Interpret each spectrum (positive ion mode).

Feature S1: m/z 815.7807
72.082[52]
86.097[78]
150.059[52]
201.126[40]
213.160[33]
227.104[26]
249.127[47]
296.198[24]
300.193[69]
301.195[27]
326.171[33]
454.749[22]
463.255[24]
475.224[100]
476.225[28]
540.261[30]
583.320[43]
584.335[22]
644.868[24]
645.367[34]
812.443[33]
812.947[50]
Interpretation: By mass alone: 86.097 C5H12N+, 72.082 C4H10N+. Often a marker: 86.097 (leucine or isoleucine immonium); isomers are possible. No formula scored well. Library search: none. It comes off at 5.5 min.

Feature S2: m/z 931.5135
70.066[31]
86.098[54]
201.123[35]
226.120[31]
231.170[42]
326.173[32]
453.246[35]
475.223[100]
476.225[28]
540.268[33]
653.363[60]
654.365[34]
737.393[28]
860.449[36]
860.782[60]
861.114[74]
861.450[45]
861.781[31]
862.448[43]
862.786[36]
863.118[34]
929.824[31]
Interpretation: By mass alone: 86.098 C5H12N+, 70.066 C4H8N+. Often a marker: 86.098 (leucine or isoleucine immonium), 70.066 (proline immonium); isomers are possible. No formula scored well. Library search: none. It comes off at 5.6 min.

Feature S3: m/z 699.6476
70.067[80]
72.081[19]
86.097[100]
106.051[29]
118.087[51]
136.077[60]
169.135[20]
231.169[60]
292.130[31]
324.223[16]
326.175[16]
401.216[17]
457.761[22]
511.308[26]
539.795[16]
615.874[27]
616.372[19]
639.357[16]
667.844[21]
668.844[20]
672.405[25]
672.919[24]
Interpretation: By mass alone: 169.135 C9H17N2O+, 136.077 C8H10NO+, 118.087 C5H12NO2+, 106.051 C3H8NO3+, 86.097 C5H12N+, 72.081 C4H10N+. Often a marker: 136.077 (tyrosine immonium), 86.097 (leucine or isoleucine immonium); isomers are possible. No formula scored well. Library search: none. It comes off at 5.8 min.

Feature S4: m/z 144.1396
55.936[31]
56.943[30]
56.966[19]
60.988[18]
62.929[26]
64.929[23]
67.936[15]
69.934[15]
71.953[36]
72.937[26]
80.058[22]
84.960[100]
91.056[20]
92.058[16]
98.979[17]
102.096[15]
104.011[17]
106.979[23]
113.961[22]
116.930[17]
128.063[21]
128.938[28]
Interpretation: Best ion formula, uncertain: C8H18NO+. This scan alone may not settle the call. Some main peaks are unassigned, so the spectrum may be mixed. It comes off at 5.9 min.

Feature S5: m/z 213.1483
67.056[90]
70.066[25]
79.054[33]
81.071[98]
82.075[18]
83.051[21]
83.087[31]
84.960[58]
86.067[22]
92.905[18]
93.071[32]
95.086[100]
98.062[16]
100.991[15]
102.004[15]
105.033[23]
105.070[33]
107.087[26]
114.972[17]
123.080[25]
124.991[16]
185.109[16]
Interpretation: By mass alone: 107.087 C8H11+, 95.086 C7H11+, 93.071 C7H9+, 83.087 C6H11+, 81.071 C6H9+. No formula scored well. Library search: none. It comes off at 6.0 min.

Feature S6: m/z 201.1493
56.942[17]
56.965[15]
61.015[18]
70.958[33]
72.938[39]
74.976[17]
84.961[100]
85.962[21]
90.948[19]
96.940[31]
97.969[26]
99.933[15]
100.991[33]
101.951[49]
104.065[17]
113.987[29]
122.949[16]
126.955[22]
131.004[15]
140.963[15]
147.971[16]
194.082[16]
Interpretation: No formula scored well. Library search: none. It comes off at 6.4 min.

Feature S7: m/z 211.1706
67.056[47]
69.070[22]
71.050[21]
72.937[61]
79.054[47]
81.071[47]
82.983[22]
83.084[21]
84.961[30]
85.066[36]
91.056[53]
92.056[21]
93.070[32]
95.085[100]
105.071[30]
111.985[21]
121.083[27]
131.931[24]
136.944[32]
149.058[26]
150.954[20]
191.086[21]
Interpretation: Best ion formula, uncertain: C13H23O2+. Some main peaks are unassigned, so the spectrum may be mixed. It comes off at 6.6 min.

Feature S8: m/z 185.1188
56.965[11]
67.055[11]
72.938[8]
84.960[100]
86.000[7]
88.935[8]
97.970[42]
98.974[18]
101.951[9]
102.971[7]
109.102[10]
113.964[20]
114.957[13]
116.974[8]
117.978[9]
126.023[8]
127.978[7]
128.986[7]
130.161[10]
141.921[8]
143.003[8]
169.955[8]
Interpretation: Best ion formula, uncertain: C10H17O3+. The call may need more than this one scan. Some main peaks are unassigned, so the spectrum may be mixed. It comes off at 6.7 min.

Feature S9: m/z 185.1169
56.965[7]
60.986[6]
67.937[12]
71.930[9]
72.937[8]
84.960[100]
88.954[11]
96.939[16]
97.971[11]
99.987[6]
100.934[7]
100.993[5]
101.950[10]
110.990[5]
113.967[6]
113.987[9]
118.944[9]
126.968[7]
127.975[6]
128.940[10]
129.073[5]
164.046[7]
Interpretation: Best ion formula, uncertain: C10H17O3+. Some main peaks are unassigned, so the spectrum may be mixed. It comes off at 6.9 min.

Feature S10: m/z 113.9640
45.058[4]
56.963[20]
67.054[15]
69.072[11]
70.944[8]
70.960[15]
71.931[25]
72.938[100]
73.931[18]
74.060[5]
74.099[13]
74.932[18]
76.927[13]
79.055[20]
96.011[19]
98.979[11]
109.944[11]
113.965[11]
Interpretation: No formula scored well. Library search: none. It comes off at 7.0 min.

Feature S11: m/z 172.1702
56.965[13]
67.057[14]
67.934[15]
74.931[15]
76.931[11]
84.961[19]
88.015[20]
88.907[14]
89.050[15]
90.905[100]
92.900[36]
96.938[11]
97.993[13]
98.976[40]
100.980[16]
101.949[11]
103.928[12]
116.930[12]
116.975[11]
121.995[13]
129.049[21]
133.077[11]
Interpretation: Best ion formula, uncertain: C10H22NO+. Some main peaks are unassigned, so the spectrum may be mixed. It comes off at 7.1 min.

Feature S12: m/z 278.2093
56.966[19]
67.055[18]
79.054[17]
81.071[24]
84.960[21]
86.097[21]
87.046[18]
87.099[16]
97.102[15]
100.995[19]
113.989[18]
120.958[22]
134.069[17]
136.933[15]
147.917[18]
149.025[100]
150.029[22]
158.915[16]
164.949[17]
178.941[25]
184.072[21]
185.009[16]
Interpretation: By mass alone: 97.102 C7H13+, 86.097 C5H12N+, 81.071 C6H9+, 79.054 C6H7+, 67.055 C5H7+. No formula scored well. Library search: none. It comes off at 7.5 min.

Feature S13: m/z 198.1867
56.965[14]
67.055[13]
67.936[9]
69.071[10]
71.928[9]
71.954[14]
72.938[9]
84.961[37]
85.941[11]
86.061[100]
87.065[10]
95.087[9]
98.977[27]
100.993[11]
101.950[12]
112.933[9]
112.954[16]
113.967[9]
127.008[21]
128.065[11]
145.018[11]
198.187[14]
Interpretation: By mass alone: 95.087 C7H11+, 86.061 C4H8NO+, 69.071 C5H9+, 67.055 C5H7+. No formula scored well. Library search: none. It comes off at 7.7 min.

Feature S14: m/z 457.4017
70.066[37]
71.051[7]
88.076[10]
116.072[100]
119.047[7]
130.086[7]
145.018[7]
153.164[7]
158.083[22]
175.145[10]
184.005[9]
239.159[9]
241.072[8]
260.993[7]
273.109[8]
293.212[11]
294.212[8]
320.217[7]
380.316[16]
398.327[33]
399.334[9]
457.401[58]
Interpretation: Precursor loses C3H9N to 398.327. By mass alone: 153.164 C11H21+, 116.072 C5H10NO2+, 88.076 C4H10NO+, 70.066 C4H8N+. Often a marker: 70.066 (proline immonium); isomers are possible. Candidate ion formulas, none certain: C26H53N2O4+ (61% of fragment height). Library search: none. It comes off at 7.8 min.

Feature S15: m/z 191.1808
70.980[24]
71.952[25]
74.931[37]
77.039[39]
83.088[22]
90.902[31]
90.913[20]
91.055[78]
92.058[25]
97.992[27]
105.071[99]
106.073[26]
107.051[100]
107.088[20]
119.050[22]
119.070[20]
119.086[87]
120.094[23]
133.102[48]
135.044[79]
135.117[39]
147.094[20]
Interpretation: Best ion formula, uncertain: C14H23+. The call may need more than this one scan. Some main peaks are unassigned, so the spectrum may be mixed. It comes off at 7.8 min.

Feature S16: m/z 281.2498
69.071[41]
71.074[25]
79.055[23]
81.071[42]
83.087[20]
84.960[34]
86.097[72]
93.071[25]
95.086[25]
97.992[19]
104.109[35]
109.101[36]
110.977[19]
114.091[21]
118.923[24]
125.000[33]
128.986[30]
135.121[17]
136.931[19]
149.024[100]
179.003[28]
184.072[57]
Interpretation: By mass alone: 109.101 C8H13+, 95.086 C7H11+, 93.071 C7H9+, 83.087 C6H11+, 81.071 C6H9+, 79.055 C6H7+, 69.071 C5H9+. No formula scored well. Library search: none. It comes off at 7.9 min.

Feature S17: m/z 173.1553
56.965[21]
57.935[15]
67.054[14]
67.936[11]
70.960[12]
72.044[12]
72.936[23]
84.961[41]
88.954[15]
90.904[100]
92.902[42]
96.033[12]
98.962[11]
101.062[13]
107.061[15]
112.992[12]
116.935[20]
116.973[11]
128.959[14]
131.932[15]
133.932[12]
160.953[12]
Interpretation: No formula scored well. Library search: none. It comes off at 8.2 min.

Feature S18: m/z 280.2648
65.040[13] <C5H5+>
67.055[54] <C5H7+>
69.071[100] <C5H9+>
71.087[15]
81.071[96] <C6H9+>
83.050[16] <C5H7O+>
83.087[80] <C6H11+>
86.062[26]
91.057[17]
93.070[31] <C7H9+>
95.087[40] <C7H11+>
97.066[21] <C6H9O+>
97.102[23] <C7H13+>
105.071[17] <C8H9+>
107.087[18] <C8H11+>
109.105[26]
119.085[29] <C9H11+>
123.117[23] <C9H15+>
133.102[14] <C10H13+>
136.933[19]
149.026[90]
201.046[14]
Interpretation: Best ion formula, uncertain: C18H34NO+. This scan alone may not settle the call. Confidence 0.53. It comes off at 8.2 min.

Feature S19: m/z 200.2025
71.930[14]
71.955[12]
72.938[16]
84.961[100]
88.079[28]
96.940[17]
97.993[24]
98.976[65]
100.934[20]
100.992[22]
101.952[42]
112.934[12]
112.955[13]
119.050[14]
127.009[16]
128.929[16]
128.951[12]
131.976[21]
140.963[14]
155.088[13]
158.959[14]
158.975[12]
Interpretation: No formula scored well. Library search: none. It comes off at 8.3 min.

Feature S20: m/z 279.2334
67.055[49] <C5H7+>
69.070[100] <C5H9+>
71.086[11] <C5H11+>
79.054[21] <C6H7+>
81.070[81] <C6H9+>
83.086[54] <C6H11+>
84.961[20]
85.103[10]
86.060[11]
93.070[18] <C7H9+>
95.086[86] <C7H11+>
97.106[11]
97.994[21]
107.088[21]
109.102[43] <C8H13+>
111.082[17] <C7H11O+>
114.090[16]
121.103[20]
131.087[14] <C10H11+>
133.102[17] <C10H13+>
149.024[25]
239.137[13]
Interpretation: Best ion formula, uncertain: C18H31O2+. Confidence 0.86. It comes off at 8.6 min.

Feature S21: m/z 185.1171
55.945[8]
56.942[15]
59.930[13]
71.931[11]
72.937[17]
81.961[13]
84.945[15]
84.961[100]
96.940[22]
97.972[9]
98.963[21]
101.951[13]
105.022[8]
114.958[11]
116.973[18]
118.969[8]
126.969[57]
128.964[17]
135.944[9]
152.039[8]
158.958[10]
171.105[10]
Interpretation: No formula scored well. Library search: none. It comes off at 8.6 min.

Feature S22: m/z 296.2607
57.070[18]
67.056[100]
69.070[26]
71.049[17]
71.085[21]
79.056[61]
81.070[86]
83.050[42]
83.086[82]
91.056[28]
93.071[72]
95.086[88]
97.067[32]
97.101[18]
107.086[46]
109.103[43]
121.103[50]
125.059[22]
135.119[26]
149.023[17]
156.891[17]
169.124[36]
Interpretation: By mass alone: 169.124 C10H17O2+, 109.103 C8H13+, 107.086 C8H11+, 97.101 C7H13+, 95.086 C7H11+, 93.071 C7H9+, 91.056 C7H7+, 83.086 C6H11+, 83.050 C5H7O+, 81.070 C6H9+, 71.085 C5H11+, 69.070 C5H9+, 67.056 C5H7+, 57.070 C4H9+. Often a marker: 91.056 (benzyl or tropylium); isomers are possible. Candidate ion formulas, none certain: C18H34NO2+ (73% of fragment height). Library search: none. It comes off at 8.7 min.

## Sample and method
Organism: Fusarium domesticum
MS platform: impact
Preparation in this study: Fungi grown alone on cheese curd agar; UPLC C18 gradient 10-100% acetonitrile over 12 min, held at 100% for 2 min; MS2 on qTOF (Bruker impact).
Study design: Cheese-rind fungi were grown alone as monocultures on cheese curd agar and profiled by MS2 metabolomics. The design compares the metabolite profiles of different fungal species and strains, with a methanol blank run alongside.
Medium: cheese curd agar
Treatment: monoculture (no partner)
Strain: 554A
Data set: Fungi IKproject pooledbiologicalreplicates MS2
